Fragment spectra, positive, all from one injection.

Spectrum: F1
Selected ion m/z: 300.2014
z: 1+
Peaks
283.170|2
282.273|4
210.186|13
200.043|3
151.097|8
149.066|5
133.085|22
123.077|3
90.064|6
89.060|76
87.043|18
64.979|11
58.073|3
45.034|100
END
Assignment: Likely Hexaethylene glycol, OCCOCCOCCOCCOCCOCCO (C12H26O7, [M+NH4]+). It comes off at 7038 s.
Possible structures for C12H26O7 [M+NH4]+ (probability): 0.88 Hexaethylene glycol, OCCOCCOCCOCCOCCOCCO; 0.12 something else
Peaks: 45.034 = C2H5O+; 87.043 = C4H7O2+; 89.060 = C4H9O2+ (*CCOCCO); 133.085 = C6H13O3+ (*CCOCCOCCO); 151.097 = C6H15O4+ (*OCCOCCOCCO)

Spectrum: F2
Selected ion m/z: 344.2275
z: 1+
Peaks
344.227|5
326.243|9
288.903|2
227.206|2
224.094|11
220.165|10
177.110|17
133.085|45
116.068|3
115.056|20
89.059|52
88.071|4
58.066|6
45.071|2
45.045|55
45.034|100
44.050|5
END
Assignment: [M+NH4]+ of C14H30O8; best candidate, uncertain: heptaethylene glycol, OCCOCCOCCOCCOCCOCCOCCO. Another ion of the same compound would help confirm this. It comes off at 7069 s.
Peaks: 45.034 = C2H5O+; 89.059 = C4H9O2+; 133.085 = C6H13O3+; 344.227 = C14H34NO8+ precursor

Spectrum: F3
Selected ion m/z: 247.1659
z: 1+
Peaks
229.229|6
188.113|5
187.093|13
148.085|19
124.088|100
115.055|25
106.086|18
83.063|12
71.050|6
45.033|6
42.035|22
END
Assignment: Tentative composition C12H19N6+. This scan alone may not settle the call. It comes off at 7022 s.
Peaks: 42.035 = C2H4N+; 124.088 = C6H10N3+

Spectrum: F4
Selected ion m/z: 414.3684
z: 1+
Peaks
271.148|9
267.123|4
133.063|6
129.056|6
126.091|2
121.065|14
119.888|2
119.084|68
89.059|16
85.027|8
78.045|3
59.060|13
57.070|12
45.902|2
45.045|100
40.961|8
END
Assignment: By mass alone: 89.059 C4H9O2+, 59.060 C2H7N2+, 57.070 C4H9+. No confident formula. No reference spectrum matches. It comes off at 6983 s.

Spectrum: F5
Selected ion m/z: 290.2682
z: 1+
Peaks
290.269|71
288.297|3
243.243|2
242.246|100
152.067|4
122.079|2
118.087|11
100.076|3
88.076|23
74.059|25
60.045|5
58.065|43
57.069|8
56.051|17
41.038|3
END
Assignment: [M+H]+ of C16H35NO3; a weak lead is N,N-bis(2-hydroxyethyl)dodecan-1-amine oxide, CCCCCCCCCCCC[N+]([O-])(CCO)CCO or something close to it. Likely class: Organonitrogen compounds. It comes off at 6984 s.
Possible structures for C16H35NO3 [M+H]+ (probability): 0.30 N,N-bis(2-hydroxyethyl)dodecan-1-amine oxide, CCCCCCCCCCCC[N+]([O-])(CCO)CCO; 0.70 something else
Peaks: 57.069 = C4H9+; 58.065 = C3H8N+; 60.045 = C2H6NO+; 74.059 = C3H8NO+; 88.076 = C4H10NO+; 118.087 = C5H12NO2+; 242.246 = C15H32NO+ loss of CH4O2; 290.269 = C16H36NO3+ precursor

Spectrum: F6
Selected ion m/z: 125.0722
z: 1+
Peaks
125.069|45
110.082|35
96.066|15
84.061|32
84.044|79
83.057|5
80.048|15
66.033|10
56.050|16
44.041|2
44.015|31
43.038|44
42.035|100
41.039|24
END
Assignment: By mass alone: 84.044 C4H6NO+, 66.033 C4H4N+, 56.050 C3H6N+, 42.035 C2H4N+, 41.039 C3H5+. No confident formula. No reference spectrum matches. It comes off at 7076 s.

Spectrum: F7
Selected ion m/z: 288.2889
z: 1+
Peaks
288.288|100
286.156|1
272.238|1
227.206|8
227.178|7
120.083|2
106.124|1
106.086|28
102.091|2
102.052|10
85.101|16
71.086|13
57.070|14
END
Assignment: Ion formula C17H38NO2+; adduct and structure open. It comes off at 7077 s.
Possible structures for C17H34O2 [M+NH4]+ (probability): 0.30 Methyl hexadecanoate, CCCCCCCCCCCCCCCC(=O)OC; 0.12 FA 17:0, CCCCCCCCCCCCCCCCC(=O)O; 0.58 something else
Peaks: 57.070 = C4H9+; 71.086 = C5H11+; 85.101 = C6H13+; 102.091 = C5H12NO+; 106.086 = C4H12NO2+; 288.288 = C17H38NO2+ precursor

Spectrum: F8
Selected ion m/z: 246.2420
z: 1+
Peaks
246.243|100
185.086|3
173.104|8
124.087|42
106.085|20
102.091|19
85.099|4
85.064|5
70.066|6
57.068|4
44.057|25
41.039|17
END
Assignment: Tentative composition C14H32NO2+. It comes off at 7010 s.

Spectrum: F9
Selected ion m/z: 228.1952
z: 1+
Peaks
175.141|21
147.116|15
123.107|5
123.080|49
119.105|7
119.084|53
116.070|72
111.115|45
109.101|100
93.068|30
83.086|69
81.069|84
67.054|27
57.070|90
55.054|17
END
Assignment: Likely formula C13H25NO2 ([M+H]+, ion C13H26NO2+). It comes off at 7047 s.
Possible structures for C13H25NO2 [M+H]+ (probability): 0.09 13-aminotridec-8-enoic acid, NCCCCC=CCCCCCCC(=O)O; 0.05 CCCCCCCCCCCC(=O)C(N)=O (in silico); 0.86 something else
Peaks: 55.054 = C4H7+; 57.070 = C4H9+; 67.054 = C5H7+; 81.069 = C6H9+; 83.086 = C6H11+; 109.101 = C8H13+; 116.070 = C5H10NO2+; 123.080 = C8H11O+; 147.116 = C11H15+ loss of C2H11NO2

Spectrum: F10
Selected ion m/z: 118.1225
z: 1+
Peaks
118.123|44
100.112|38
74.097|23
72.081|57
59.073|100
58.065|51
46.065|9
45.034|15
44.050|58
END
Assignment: Likely N,N-Diethylethanolamine, CCN(CC)CCO (C6H15NO, [M+H]+). Likely class: Organonitrogen compounds. It comes off at 6998 s.
Possible structures for C6H15NO [M+H]+ (probability): 0.80 N,N-Diethylethanolamine, CCN(CC)CCO; 0.20 something else
Peaks: 44.050 = C2H6N+ loss of C4H10O; 45.034 = C2H5O+ loss of C4H11N; 46.065 = C2H8N+ loss of C4H8O; 58.065 = C3H8N+ loss of C3H8O; 72.081 = C4H10N+ loss of C2H6O; 74.097 = C4H12N+ loss of C2H4O; 100.112 = C6H14N+ loss of H2O; 118.123 = C6H16NO+ precursor

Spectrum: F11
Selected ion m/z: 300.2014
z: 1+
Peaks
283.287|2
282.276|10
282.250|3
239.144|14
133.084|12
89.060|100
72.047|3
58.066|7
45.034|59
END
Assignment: Likely Hexaethylene glycol, OCCOCCOCCOCCOCCOCCO (C12H26O7, [M+NH4]+). It comes off at 7072 s.
Possible structures for C12H26O7 [M+NH4]+ (probability): 0.89 Hexaethylene glycol, OCCOCCOCCOCCOCCOCCO; 0.11 something else
Peaks: 45.034 = C2H5O+; 89.060 = C4H9O2+ (*CCOCCO)

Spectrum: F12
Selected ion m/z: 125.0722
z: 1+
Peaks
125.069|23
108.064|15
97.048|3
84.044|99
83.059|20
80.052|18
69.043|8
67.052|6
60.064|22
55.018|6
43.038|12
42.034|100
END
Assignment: Losses from the precursor: CH3NO to 80.052. By mass alone: 84.044 C4H6NO+, 55.018 C3H3O+, 42.034 C2H4N+. No confident formula. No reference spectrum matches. It comes off at 7037 s.

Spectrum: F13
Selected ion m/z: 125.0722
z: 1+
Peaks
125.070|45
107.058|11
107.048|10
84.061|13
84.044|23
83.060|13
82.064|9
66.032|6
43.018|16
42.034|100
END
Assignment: Likely formula C6H8N2O ([M+H]+, ion C6H9N2O+). It comes off at 6997 s.
Possible structures for C6H8N2O [M+H]+ (probability): 0.08 2,4-dimethyl-1H-pyrimidin-6-one, Cc1cc(=O)[nH]c(C)n1; 0.08 2,5-dimethyl-5H-pyrimidin-4-one, CC1=NC(=O)C(C)C=N1; 0.06 5-methyl-7,7a-dihydroimidazo[5,1-b][1,3]oxazole, CC1=NCC2OC=CN12; 0.05 7-methyl-1,4-dihydro-1,4-diazepin-5-one, CC1=CC(=O)NC=CN1; 0.73 something else
Peaks: 42.034 = C2H4N+ loss of C4H5NO; 43.018 = C2H3O+ loss of C4H6N2; 83.060 = C4H7N2+ loss of C2H2O; 84.044 = C4H6NO+ loss of C2H3N; 125.070 = C6H9N2O+ precursor

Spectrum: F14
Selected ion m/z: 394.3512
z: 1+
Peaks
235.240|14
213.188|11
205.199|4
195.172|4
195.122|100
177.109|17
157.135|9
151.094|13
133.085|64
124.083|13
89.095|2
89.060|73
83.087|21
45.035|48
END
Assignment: Likely formula C21H44O5 ([M+NH4]+, ion C21H48NO5+). Likely class: Organooxygen compounds. This scan alone may not settle the call. It comes off at 7007 s.
Possible structures for C21H44O5 [M+NH4]+ (probability): 0.13 2-[2-[2-(2-tridecoxyethoxy)ethoxy]ethoxy]ethanol, CCCCCCCCCCCCCOCCOCCOCCOCCO; 0.03 CCCCCCCCCCCC(C)OCCOCCOCCOCCO (in silico); 0.84 something else
Peaks: 195.122 = C8H19O5+

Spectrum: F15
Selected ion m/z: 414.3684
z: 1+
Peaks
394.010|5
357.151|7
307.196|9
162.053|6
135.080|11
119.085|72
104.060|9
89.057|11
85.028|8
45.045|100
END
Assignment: By mass alone: 119.085 C9H11+. Tentative formulas, best first: C23H48N3O3+ 0.48. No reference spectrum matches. It comes off at 7026 s.

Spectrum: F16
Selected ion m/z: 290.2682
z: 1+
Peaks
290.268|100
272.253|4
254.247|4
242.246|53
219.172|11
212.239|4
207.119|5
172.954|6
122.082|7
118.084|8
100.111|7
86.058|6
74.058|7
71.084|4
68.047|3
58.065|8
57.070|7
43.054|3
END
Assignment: Likely formula C16H35NO3 ([M+H]+, ion C16H36NO3+). It comes off at 7017 s.
Possible structures (probability): 0.07 hydroxyhexadecanoate, CCCCCCCCCCCCCCC(O)C(=O)O as [M+NH4]+; 0.04 N,N-bis(2-hydroxyethyl)dodecan-1-amine oxide, CCCCCCCCCCCC[N+]([O-])(CCO)CCO as [M+H]+; 0.89 something else
Peaks: 43.054 = C3H7+; 57.070 = C4H9+; 58.065 = C3H8N+; 71.084 = C5H11+; 100.111 = C6H14N+; 242.246 = C15H32NO+ loss of CH4O2; 254.247 = C16H32NO+ loss of 2 H2O; 290.268 = C16H36NO3+ precursor

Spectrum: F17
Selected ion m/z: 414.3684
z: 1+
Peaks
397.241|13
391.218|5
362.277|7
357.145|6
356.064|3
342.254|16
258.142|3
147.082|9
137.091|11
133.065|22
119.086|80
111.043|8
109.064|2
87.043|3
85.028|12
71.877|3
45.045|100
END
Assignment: By mass alone: 119.086 C9H11+, 85.028 C4H5O2+. Tentative formulas, best first: C23H48N3O3+ 0.41. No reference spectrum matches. It comes off at 7078 s.

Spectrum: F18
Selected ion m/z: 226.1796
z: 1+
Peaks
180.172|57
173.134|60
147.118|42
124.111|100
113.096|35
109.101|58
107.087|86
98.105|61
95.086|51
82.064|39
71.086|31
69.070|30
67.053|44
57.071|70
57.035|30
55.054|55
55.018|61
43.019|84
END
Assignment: Tentative composition C13H24NO2+. It comes off at 7014 s.

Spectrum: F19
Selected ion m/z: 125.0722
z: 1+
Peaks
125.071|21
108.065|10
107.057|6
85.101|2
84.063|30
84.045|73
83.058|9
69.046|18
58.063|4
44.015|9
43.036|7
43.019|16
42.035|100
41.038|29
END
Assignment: By mass alone: 84.045 C4H6NO+, 42.035 C2H4N+, 41.038 C3H5+. No confident formula. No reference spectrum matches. It comes off at 7009 s.

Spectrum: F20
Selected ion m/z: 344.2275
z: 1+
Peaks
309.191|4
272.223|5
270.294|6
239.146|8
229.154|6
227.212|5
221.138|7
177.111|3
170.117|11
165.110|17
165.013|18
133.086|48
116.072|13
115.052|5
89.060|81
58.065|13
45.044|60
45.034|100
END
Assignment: [M+NH4]+ of C14H30O8; best candidate, uncertain: heptaethylene glycol, OCCOCCOCCOCCOCCOCCOCCO. Another ion of the same compound would help confirm this. It comes off at 6985 s.
Peaks: 45.034 = C2H5O+; 89.060 = C4H9O2+; 133.086 = C6H13O3+; 170.117 = C9H16NO2+

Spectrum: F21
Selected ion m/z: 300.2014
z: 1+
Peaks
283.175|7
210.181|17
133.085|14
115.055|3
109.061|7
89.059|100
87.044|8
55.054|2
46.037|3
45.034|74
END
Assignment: Likely Hexaethylene glycol, OCCOCCOCCOCCOCCOCCO (C12H26O7, [M+NH4]+). It comes off at 6964 s.
Possible structures for C12H26O7 [M+NH4]+ (probability): 0.89 Hexaethylene glycol, OCCOCCOCCOCCOCCOCCO; 0.11 something else
Peaks: 45.034 = C2H5O+; 87.044 = C4H7O2+; 89.059 = C4H9O2+ (*CCOCCO); 133.085 = C6H13O3+ (*CCOCCOCCO); 283.175 = C12H27O7+ loss of NH3

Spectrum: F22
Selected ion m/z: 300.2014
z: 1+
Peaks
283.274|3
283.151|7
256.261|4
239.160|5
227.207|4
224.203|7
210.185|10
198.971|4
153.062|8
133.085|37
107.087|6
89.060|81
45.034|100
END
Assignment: Likely Hexaethylene glycol, OCCOCCOCCOCCOCCOCCO (C12H26O7, [M+NH4]+). It comes off at 7003 s.
Possible structures for C12H26O7 [M+NH4]+ (probability): 0.89 Hexaethylene glycol, OCCOCCOCCOCCOCCOCCO; 0.11 something else
Peaks: 45.034 = C2H5O+; 89.060 = C4H9O2+ (*CCOCCO); 133.085 = C6H13O3+ (*CCOCCOCCO)

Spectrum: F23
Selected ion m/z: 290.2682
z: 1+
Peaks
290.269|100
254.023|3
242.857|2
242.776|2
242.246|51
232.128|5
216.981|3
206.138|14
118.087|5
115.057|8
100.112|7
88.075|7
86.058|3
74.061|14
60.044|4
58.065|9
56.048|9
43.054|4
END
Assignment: Likely formula C16H35NO3 ([M+H]+, ion C16H36NO3+). Likely class: Organonitrogen compounds. It comes off at 7052 s.
Possible structures for C16H35NO3 [M+H]+ (probability): 0.29 N,N-bis(2-hydroxyethyl)dodecan-1-amine oxide, CCCCCCCCCCCC[N+]([O-])(CCO)CCO; 0.71 something else
Peaks: 43.054 = C3H7+; 56.048 = C3H6N+; 58.065 = C3H8N+; 60.044 = C2H6NO+; 74.061 = C3H8NO+; 88.075 = C4H10NO+; 100.112 = C6H14N+; 118.087 = C5H12NO2+; 242.246 = C15H32NO+ loss of CH4O2; 290.269 = C16H36NO3+ precursor

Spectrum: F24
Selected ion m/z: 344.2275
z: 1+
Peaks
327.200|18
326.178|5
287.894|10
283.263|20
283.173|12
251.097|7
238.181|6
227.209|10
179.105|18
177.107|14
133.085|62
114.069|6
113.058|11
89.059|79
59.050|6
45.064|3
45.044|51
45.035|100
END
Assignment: Ion formula C14H34NO8+; adduct and structure open. This scan alone may not settle the call. It comes off at 7022 s.

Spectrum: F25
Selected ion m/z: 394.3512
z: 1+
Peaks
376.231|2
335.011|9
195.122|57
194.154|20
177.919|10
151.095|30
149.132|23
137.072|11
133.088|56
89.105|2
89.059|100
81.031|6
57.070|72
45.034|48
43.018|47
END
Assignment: Tentative composition C21H48NO5+. It comes off at 7048 s.
Peaks: 43.018 = C2H3O+; 45.034 = C2H5O+; 57.070 = C4H9+; 149.132 = C11H17+; 194.154 = C12H20NO+; 195.122 = C8H19O5+

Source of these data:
Organism or sample type: Homo sapiens
Acquired on: 6545 Q-TOF LC/MS
Sample: dose: 15 uL injection
Study: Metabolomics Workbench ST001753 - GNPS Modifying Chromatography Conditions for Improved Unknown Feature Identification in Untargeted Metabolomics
Tags: GNPS
